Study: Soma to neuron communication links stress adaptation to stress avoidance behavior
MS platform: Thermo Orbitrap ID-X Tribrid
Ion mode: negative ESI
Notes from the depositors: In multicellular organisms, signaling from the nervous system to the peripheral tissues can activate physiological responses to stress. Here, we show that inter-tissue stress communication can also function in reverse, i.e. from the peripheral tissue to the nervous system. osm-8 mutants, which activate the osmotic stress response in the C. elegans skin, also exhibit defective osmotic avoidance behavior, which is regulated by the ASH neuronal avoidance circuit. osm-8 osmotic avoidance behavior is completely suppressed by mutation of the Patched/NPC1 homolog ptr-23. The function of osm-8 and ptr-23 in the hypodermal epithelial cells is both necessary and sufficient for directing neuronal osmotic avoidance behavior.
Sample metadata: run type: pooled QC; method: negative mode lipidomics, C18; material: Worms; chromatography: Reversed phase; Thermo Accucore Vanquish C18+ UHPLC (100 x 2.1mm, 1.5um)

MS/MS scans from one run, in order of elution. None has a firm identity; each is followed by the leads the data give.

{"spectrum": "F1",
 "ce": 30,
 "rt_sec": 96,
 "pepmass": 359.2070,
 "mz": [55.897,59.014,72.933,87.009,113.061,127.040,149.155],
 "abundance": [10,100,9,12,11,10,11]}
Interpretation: Ion formula probably C18H31O7-. Confidence 0.77. The spectrum may be mixed.
Peak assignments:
- 59.014: C2H3O2-
- 87.009: C3H3O3-
- 113.061: C6H9O2-
- 127.040: C6H7O3-

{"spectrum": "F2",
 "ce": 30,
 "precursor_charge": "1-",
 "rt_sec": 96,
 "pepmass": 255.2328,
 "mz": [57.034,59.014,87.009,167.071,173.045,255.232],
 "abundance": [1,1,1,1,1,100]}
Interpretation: Ion formula probably C16H31O2-.

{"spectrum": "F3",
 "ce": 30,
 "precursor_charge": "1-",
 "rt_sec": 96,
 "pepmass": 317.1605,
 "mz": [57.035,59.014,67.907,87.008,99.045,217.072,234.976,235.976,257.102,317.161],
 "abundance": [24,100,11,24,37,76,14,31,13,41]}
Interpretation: Ion formula probably C15H25O7-. Confidence 0.84. The spectrum may be mixed.
Peak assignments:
- 57.035: C3H5O-
- 59.014: C2H3O2-
- 87.008: C3H3O3-
- 99.045: C5H7O2-
- 217.072: C9H13O6-
- 317.161: precursor

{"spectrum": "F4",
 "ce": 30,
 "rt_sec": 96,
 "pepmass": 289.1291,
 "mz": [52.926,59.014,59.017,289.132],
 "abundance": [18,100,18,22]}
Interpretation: Composition C13H21O7-; not identified further. A better scan would help confirm this. Confidence 0.97.
Peak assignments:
- 59.014: C2H3O2-
- 289.132: precursor

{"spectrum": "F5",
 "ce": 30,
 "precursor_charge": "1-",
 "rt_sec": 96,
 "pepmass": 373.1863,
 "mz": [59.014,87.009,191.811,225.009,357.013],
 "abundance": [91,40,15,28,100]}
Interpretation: Ion formula probably C18H29O8-. A better scan would help confirm this. Much of the strong signal is not assigned to this ion. The spectrum may be mixed.

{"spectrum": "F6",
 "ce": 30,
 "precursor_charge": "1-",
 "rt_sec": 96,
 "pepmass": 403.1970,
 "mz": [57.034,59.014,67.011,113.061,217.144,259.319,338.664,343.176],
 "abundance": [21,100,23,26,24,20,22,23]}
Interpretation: Ion formula probably C19H31O9-. Confidence 0.59.
Peak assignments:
- 57.034: C3H5O-
- 59.014: C2H3O2-
- 113.061: C6H9O2-
- 217.144: C11H21O4-
- 343.176: C17H27O7- loss of C2H4O2

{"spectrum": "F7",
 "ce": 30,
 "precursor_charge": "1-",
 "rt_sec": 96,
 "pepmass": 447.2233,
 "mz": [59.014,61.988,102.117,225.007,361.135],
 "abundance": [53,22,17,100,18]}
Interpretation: Ion formula probably C21H35O10-. A better scan would help confirm this. Much of the strong signal is not assigned to this ion. The spectrum may be mixed.

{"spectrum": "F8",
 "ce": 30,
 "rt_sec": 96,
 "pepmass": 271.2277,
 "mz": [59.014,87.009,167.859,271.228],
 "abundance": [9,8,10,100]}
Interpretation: Ion formula probably C16H31O3-. Confidence 0.66. The spectrum may be mixed.
Peak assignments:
- 59.014: C2H3O2-
- 87.009: C3H3O3-
- 271.228: precursor

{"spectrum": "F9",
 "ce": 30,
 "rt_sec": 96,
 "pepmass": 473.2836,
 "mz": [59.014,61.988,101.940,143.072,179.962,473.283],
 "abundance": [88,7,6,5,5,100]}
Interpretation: Ranked ion formulas (unconfirmed): C27H41N2O3S-, score 0.38. The spectrum may be mixed.

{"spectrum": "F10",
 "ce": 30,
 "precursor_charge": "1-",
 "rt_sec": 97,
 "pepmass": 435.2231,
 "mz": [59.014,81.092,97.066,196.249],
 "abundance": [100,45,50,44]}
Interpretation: Ion formula probably C20H35O10-. Confidence 0.65.
Peak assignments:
- 59.014: C2H3O2-
- 97.066: C6H9O-

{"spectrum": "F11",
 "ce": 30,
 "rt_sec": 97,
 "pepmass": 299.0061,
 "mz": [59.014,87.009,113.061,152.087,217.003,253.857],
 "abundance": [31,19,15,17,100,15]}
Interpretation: Unknown. The spectrum may be mixed.

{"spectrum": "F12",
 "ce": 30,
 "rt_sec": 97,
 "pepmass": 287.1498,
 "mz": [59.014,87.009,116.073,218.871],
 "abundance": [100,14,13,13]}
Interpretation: Ion C14H23O6-, likely [M-H]- of C14H24O6; structure open. Confidence 0.74. The spectrum may be mixed.
Peak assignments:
- 59.014: C2H3O2-
- 87.009: C3H3O3-

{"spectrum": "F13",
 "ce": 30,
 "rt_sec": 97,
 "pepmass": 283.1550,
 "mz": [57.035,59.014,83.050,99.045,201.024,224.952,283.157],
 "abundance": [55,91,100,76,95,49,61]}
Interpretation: Ion formula probably C15H23O5-. A better scan would help confirm this. Confidence 0.87. The spectrum may be mixed.
Peak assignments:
- 57.035: C3H5O-
- 59.014: C2H3O2-
- 83.050: C5H7O-
- 99.045: C5H7O2-
- 283.157: precursor

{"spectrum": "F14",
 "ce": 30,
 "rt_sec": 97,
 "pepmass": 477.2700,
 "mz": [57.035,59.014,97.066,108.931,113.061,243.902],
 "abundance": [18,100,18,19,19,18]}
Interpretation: Ion formula probably C23H41O10-. Another ion of the same compound would help confirm this. Confidence 0.75. The spectrum may be mixed.
Peak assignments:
- 57.035: C3H5O-
- 59.014: C2H3O2-
- 97.066: C6H9O-
- 113.061: C6H9O2-

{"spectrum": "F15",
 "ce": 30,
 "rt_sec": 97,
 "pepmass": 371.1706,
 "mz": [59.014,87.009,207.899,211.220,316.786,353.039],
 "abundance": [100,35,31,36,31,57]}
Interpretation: Composition C18H27O8-; not identified further. A better scan would help confirm this. Much of the strong signal is not assigned to this ion. The spectrum may be mixed.

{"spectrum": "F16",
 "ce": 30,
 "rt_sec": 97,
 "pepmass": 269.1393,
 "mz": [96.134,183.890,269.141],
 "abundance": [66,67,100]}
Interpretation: Ion formula probably C14H21O5-. A better scan would help confirm this. The spectrum may be mixed.
